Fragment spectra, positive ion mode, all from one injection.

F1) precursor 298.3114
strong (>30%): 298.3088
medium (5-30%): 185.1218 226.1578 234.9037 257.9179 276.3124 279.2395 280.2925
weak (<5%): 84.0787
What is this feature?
Composition C19H40NO+; not identified further. Observed at 704 s.

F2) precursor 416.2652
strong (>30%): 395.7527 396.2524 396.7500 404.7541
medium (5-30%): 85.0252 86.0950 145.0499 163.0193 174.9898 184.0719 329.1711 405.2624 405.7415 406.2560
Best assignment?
Ion formula probably C21H38NO7+. Some main peaks are unassigned, so the spectrum may be mixed. Observed at 697 s.

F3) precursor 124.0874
strong (>30%): 124.0868 [C6H10N3+ precursor]
weak (<5%): 83.0608 [C4H7N2+ loss of C2H3N] 117.9611
Identity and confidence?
Composition C6H10N3+; not identified further. A better scan would help confirm this. Confidence 0.96. Observed at 733 s.

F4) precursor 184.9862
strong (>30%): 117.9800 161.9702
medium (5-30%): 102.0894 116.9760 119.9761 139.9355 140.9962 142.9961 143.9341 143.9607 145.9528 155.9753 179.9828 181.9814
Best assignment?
Reads as inorganic or metal-containing ion. Confidence 0.80. Observed at 750 s.

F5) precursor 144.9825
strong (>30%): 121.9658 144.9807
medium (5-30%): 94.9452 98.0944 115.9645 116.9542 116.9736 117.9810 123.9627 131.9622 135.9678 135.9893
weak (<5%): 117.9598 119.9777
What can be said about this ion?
Reads as inorganic or metal-containing ion. Confidence 0.80. Observed at 753 s.

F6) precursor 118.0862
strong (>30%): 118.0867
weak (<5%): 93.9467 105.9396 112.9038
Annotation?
Ion formula probably C5H12NO2+. Observed at 755 s.

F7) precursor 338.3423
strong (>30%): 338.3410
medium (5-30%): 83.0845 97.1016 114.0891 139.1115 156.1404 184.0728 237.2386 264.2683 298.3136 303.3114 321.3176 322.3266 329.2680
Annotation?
Small ions: 97.1016 C7H13+. No confident formula. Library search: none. Observed at 681 s.

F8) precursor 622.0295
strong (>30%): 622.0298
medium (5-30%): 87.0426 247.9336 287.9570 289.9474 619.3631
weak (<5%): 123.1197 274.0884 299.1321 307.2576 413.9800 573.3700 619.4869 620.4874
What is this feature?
No confident formula. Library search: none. Observed at 673 s.

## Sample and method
Species: Mus musculus
Instrument: Bruker impact HD (Q-TOF)
Preparation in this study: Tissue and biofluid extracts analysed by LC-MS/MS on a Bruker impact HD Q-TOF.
Treatment: poly(I:C) (maternal immune stimulation)
Time: embryonic day 17.5
Material: fetal intestine
Study: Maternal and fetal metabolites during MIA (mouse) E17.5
